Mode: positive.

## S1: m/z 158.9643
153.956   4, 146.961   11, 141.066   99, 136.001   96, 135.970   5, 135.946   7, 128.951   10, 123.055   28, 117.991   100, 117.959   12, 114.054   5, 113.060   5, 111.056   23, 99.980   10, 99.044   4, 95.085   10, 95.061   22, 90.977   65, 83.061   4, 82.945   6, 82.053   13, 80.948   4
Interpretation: Reads as inorganic or metal-containing ion. A better scan would help confirm this. (p = 0.78). tR 0.6 min.

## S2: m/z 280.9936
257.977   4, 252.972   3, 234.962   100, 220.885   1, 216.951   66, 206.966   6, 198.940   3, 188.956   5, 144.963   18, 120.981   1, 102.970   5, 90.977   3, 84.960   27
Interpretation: Reads as inorganic or metal-containing ion. (p = 0.80). tR 0.6 min.

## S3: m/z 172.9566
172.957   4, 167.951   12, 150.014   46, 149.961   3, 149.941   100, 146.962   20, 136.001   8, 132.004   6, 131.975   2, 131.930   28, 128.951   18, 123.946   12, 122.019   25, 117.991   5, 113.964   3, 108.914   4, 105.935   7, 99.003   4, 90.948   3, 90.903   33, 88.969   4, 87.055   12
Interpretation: Reads as inorganic or metal-containing ion. (p = 0.80). tR 0.8 min.

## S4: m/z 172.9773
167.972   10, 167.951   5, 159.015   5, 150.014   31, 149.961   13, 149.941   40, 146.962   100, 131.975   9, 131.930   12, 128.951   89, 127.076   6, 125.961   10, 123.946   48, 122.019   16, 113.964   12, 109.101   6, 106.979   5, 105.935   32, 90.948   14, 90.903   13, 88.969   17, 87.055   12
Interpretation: Reads as inorganic or metal-containing ion. (p = 0.80). tR 0.9 min.

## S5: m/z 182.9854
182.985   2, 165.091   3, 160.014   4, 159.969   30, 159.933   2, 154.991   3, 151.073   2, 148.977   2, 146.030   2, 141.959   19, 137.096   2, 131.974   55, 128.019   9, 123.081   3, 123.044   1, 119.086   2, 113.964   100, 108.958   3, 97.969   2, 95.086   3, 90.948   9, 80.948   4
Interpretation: Reads as iron adduct ion (FeC5H7N2O2+). A better scan would help confirm this. (p = 0.92). tR 0.8 min.

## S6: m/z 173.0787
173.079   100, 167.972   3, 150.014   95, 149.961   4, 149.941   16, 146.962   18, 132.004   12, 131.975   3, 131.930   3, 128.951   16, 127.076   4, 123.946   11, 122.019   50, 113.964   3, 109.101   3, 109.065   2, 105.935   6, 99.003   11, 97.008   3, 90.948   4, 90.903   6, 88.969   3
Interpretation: Ion formula probably C6H14NaO4+. A better scan would help confirm this. Much of the strong signal is not assigned to this ion. tR 1.0 min.

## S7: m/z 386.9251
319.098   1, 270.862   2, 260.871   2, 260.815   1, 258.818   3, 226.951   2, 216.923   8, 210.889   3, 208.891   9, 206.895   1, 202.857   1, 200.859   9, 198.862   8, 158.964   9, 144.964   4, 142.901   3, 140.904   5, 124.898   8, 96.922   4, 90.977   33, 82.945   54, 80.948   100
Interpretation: Reads as inorganic or metal-containing ion. (p = 0.80). tR 0.6 min.

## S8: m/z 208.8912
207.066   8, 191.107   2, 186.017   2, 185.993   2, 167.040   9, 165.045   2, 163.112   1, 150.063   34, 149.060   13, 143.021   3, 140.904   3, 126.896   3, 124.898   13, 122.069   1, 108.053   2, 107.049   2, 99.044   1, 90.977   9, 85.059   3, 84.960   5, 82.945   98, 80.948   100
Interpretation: Reads as inorganic or metal-containing ion. (p = 0.80). tR 0.7 min.

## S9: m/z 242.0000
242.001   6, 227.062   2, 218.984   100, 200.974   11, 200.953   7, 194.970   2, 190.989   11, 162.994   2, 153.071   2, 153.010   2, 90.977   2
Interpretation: Reads as inorganic or metal-containing ion. (p = 0.80). tR 0.6 min.

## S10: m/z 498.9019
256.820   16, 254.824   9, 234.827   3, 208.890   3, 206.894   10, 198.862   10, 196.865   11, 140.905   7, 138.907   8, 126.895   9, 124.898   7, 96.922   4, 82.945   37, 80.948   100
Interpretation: Reads as inorganic or metal-containing ion. (p = 0.80). tR 0.6 min.

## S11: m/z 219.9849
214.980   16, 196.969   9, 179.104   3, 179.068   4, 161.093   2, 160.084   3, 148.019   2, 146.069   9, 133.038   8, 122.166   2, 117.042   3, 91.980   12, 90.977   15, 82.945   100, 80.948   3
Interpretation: Reads as inorganic or metal-containing ion. (p = 0.80). tR 0.6 min.

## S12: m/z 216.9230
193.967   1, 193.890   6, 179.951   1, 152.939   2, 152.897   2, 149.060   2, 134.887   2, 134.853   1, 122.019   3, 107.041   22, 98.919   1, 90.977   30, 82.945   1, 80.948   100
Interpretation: Reads as salt cluster ion (C2O2ClF3Na3+). (p = 0.97). tR 0.7 min.

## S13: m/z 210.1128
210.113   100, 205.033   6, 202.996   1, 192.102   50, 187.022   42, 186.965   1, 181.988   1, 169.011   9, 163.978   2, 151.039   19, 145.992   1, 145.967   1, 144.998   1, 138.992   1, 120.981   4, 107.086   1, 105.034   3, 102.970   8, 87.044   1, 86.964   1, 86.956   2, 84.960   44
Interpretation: Ion formula probably C11H16NO3+. tR 1.0 min.

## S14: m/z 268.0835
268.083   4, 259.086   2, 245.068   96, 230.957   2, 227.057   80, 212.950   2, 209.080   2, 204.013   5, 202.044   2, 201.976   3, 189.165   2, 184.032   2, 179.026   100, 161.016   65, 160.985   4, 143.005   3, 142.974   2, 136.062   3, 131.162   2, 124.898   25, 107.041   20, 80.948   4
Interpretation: Reads as calcium adduct ion (CaC9H19NO4Na+). (p = 0.68). tR 0.7 min.

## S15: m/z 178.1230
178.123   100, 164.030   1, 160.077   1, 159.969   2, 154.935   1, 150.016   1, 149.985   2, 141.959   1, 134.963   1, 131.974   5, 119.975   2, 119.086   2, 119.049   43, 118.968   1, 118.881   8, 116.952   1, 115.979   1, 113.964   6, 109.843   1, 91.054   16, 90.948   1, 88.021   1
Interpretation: Ion formula C11H16NO+; adduct and structure open. A better scan would help confirm this. (p = 0.97). tR 0.8 min.
Fragment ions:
- 91.054: C7H7+
- 119.049: C8H7O+
- 119.086: C9H11+
- 178.123: precursor

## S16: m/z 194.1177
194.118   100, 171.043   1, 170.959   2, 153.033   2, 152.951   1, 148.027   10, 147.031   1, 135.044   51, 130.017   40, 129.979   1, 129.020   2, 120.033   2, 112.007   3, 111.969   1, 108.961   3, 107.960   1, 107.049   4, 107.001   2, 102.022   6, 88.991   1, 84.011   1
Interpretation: Ion formula probably C11H16NO2+. tR 0.6 min.

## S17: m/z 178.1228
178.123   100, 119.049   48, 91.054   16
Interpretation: Ion formula C11H16NO+; adduct and structure open. (p = 1.00). tR 0.6 min.
Candidates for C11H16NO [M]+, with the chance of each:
- trimethyl(phenacyl)azanium, C[N+](C)(C)CC(=O)c1ccccc1 (0.28)
- (2-formylphenyl)methyl-trimethylazanium, C[N+](C)(C)Cc1ccccc1C=O (0.18)
- [(E)-2-(4-hydroxyphenyl)ethenyl]-trimethylazanium, C[N+](C)(C)C=Cc1ccc(O)cc1 (0.13)
- trimethyl-(4-methylbenzoyl)azanium, Cc1ccc(C(=O)[N+](C)(C)C)cc1 (0.05)
- something else (0.36)
Fragment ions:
- 91.054: C7H7+
- 119.049: C8H7O+
- 178.123: precursor

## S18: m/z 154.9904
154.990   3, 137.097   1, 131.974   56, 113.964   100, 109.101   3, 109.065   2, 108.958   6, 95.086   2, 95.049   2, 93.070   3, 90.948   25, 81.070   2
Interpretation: Reads as iron adduct ion (FeC4H7N2O+). (p = 0.92). tR 1.0 min.

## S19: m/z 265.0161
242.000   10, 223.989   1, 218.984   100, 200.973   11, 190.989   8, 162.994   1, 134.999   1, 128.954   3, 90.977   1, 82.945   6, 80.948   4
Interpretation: Reads as metal adduct ion. (p = 0.66). tR 0.6 min.

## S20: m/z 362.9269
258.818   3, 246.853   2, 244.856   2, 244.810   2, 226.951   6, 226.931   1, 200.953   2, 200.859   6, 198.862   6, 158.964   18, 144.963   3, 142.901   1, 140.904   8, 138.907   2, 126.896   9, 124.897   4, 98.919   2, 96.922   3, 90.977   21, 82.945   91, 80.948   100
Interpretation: Reads as inorganic or metal-containing ion. (p = 0.80). tR 0.6 min.

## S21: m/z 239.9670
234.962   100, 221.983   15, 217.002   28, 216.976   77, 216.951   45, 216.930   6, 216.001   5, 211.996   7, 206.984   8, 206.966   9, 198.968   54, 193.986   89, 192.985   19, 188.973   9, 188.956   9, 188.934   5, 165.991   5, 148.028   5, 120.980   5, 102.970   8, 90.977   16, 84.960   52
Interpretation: Reads as inorganic or metal-containing ion. (p = 0.80). tR 0.6 min.

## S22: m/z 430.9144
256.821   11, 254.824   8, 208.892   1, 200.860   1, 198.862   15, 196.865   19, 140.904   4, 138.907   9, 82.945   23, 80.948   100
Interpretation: Reads as inorganic or metal-containing ion. (p = 0.80). tR 0.6 min.

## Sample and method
Mass spectrometer: Q Exactive
Run type: blank
Project: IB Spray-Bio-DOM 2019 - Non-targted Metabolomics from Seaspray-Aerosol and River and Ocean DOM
